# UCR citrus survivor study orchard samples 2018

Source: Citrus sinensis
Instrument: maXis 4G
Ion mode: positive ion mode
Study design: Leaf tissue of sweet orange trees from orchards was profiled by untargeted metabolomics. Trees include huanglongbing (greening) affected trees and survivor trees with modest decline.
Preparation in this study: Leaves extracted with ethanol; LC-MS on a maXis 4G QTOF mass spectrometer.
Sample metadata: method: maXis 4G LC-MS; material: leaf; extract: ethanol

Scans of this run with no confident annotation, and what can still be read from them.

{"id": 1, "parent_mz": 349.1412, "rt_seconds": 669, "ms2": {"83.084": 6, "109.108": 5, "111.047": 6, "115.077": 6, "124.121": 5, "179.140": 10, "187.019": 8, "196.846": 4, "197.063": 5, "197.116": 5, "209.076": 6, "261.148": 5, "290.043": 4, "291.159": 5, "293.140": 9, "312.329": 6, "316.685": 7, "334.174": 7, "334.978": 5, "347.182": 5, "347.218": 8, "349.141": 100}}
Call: The ion is C20H22NaO4+. This ion alone may not settle the call.

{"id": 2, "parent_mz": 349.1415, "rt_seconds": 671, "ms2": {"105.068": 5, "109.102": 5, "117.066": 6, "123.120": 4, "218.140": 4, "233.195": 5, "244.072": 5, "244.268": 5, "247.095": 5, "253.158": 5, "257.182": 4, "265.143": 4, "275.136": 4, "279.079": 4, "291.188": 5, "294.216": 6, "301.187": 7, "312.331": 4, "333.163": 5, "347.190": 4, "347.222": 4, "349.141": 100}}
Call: The ion is C20H22NaO4+. This ion alone may not settle the call.

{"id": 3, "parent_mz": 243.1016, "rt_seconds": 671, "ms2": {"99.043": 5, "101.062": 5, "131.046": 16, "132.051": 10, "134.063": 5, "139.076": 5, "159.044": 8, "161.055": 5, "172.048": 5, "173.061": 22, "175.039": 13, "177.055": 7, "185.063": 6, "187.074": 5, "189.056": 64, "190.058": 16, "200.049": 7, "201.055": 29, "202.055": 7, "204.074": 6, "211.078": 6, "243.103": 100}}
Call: Losses from the precursor: C3H6 to 201.055, C5H8 to 175.039.

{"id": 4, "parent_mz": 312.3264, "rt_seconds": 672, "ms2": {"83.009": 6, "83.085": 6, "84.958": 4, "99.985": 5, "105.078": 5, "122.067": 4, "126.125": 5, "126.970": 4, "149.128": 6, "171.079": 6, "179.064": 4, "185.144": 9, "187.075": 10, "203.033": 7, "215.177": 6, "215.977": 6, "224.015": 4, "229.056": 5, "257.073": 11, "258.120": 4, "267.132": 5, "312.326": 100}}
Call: Ion formula probably C20H42NO+. A better scan would help confirm this.

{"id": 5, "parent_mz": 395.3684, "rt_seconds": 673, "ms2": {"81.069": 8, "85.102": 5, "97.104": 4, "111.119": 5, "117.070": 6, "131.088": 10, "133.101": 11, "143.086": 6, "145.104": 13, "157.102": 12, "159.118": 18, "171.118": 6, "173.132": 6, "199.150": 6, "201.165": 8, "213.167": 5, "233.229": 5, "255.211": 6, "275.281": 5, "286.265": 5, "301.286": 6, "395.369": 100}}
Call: Ion formula probably C29H47+. A better scan would help confirm this.

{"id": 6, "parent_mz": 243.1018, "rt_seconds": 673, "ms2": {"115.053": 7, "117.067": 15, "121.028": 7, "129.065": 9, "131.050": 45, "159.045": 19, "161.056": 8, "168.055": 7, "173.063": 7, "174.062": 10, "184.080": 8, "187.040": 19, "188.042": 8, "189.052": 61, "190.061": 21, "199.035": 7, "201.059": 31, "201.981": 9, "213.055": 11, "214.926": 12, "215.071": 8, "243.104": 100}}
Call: Losses from the precursor: C2H4 to 215.071. Small ions: 168.055 C10H6N3+.

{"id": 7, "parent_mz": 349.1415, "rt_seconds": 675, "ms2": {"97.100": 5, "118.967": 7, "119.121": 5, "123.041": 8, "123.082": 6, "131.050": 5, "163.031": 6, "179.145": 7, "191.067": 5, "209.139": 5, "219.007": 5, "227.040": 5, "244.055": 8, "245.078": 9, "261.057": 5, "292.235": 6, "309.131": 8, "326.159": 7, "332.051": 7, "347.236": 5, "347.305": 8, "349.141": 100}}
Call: Ion formula probably C20H22NaO4+.

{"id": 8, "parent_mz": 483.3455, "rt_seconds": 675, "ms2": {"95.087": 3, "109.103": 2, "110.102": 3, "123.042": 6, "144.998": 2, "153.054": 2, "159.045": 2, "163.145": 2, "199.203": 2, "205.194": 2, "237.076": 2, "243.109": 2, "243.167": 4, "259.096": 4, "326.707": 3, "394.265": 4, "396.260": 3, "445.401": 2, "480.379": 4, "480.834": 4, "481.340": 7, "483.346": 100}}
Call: Ion formula probably C29H48NaO4+. A better scan would help confirm this.

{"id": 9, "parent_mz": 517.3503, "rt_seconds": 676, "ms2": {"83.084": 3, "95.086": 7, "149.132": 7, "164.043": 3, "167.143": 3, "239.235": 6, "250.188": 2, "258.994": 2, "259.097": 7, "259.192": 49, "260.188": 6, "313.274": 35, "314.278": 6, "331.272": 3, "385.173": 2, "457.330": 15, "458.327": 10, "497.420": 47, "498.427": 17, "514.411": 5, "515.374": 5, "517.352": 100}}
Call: Losses from the precursor: C2H4O2 to 457.330. Small ions: 149.132 C11H17+.

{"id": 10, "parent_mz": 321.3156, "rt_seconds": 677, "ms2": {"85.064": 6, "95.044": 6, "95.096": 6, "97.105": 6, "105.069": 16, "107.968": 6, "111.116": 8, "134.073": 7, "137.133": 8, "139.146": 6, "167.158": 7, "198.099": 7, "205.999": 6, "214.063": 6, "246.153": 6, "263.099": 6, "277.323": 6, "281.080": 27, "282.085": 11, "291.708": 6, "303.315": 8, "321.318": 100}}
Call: Small ions: 137.133 C10H17+.

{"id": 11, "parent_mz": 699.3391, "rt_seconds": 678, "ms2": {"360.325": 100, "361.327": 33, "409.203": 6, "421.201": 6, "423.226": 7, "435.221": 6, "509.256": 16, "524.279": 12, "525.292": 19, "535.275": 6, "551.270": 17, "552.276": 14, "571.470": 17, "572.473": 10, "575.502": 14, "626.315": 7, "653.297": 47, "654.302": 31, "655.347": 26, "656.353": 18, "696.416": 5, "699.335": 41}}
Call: Losses from the precursor: CO2 to 655.347, C2H6O to 653.297.

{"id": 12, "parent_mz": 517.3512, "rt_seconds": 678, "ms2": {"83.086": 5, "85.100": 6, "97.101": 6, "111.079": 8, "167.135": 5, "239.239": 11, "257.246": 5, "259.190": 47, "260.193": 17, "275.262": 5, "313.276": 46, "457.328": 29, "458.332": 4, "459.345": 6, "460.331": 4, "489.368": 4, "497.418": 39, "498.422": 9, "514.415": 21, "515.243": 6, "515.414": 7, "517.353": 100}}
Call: Losses from the precursor: C2H4O2 to 457.328. Small ions: 97.101 C7H13+, 83.086 C6H11+.

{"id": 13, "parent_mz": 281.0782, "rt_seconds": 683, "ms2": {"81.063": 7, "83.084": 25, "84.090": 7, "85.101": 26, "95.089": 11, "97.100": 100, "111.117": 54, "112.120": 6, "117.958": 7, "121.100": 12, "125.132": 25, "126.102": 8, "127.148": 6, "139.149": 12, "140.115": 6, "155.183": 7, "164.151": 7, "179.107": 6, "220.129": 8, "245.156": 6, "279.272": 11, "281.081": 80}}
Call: Small ions: 126.102 C6H12N3+, 125.132 C9H17+, 111.117 C8H15+, 85.101 C6H13+.

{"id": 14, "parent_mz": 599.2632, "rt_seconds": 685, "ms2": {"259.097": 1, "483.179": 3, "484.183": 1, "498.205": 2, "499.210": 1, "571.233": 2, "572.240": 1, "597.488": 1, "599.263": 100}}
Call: Ranked ion formulas (unconfirmed): C36H39O8+ (80% of fragment height). Losses from the precursor: C2H4 to 571.233.

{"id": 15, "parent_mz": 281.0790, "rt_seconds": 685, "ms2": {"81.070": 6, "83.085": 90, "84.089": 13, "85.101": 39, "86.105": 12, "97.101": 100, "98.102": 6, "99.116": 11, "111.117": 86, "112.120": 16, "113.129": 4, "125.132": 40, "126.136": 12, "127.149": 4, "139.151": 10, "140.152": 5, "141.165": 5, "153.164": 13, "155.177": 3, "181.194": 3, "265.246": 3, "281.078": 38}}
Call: Ion formula probably C15H14NaO4+. May be an in-source fragment.

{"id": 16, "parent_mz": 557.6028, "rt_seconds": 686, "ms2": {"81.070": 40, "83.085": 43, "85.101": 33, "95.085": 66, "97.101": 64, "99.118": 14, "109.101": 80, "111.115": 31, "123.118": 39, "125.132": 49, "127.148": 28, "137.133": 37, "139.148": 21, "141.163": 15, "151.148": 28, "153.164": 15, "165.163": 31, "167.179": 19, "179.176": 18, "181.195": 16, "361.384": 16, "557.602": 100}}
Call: Ion formula probably C40H77+.
Peaks:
  81.070 C6H9+
  83.085 C6H11+
  85.101 C6H13+
  95.085 C7H11+
  97.101 C7H13+
  109.101 C8H13+
  123.118 C9H15+
  125.132 C9H17+
  127.148 C9H19+
  137.133 C10H17+
  139.148 C10H19+
  141.163 C10H21+
  151.148 C11H19+
  153.164 C11H21+
  165.163 C12H21+
  167.179 C12H23+
  181.195 C13H25+
  361.384 C26H49+
  557.602 precursor

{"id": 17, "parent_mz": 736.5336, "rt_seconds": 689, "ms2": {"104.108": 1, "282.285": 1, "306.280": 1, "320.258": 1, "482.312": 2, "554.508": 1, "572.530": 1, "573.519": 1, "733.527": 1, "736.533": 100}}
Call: Ion formula probably C40H75NNaO9+. A better scan would help confirm this.
Peaks:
  306.280 C20H36NO+
  320.258 C20H34NO2+
  482.312 C26H44NO7+
  554.508 C38H66O2+•
  573.519 C36H70NaO3+
  736.533 precursor

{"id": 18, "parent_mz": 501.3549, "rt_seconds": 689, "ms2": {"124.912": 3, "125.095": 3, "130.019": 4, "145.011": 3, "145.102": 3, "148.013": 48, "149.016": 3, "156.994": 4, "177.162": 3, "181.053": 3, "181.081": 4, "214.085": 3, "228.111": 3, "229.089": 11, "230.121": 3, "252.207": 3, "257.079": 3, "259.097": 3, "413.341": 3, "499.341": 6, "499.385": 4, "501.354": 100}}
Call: Ion formula probably C29H50NaO5+. This ion alone may not settle the call.
Peaks:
  125.095 C8H13O+
  145.011 C3H6NaO5+
  148.013 C6H5NaO3+•
  501.354 precursor

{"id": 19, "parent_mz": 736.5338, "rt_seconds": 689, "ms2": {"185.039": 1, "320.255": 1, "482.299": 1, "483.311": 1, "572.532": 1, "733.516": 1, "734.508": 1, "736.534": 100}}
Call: Ion formula probably C40H75NNaO9+. A better scan would help confirm this.

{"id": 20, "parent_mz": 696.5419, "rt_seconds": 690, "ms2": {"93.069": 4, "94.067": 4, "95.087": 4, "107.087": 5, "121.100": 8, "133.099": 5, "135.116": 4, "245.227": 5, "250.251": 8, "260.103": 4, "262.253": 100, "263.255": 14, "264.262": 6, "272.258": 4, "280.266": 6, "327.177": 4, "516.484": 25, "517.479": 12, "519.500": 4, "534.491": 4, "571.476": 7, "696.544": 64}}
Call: Likely formula C40H73NO8 ([M+H]+, ion C40H74NO8+). A better scan would help confirm this.
Peaks:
  93.069 C7H9+
  135.116 C10H15+
  245.227 C18H29+
  262.253 C18H32N+
  272.258 C16H34NO2+
  517.479 C38H61+
  696.544 precursor

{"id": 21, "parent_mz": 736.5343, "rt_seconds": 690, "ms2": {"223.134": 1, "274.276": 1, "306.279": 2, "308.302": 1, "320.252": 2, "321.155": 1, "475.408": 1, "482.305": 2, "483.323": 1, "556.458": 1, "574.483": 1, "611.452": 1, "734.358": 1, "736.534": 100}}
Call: Ion formula probably C40H75NNaO9+. A better scan would help confirm this.

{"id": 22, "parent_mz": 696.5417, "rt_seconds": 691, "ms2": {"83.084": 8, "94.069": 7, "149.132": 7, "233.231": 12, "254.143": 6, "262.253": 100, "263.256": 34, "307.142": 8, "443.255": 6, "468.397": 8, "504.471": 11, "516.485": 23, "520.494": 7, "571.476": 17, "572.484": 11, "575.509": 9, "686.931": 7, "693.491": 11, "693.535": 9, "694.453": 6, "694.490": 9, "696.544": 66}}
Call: The ion is C40H74NO8+. Class: Sphingolipids.
Peaks:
  149.132 C11H17+
  262.253 C18H32N+
  504.471 C37H60+•
  696.544 precursor
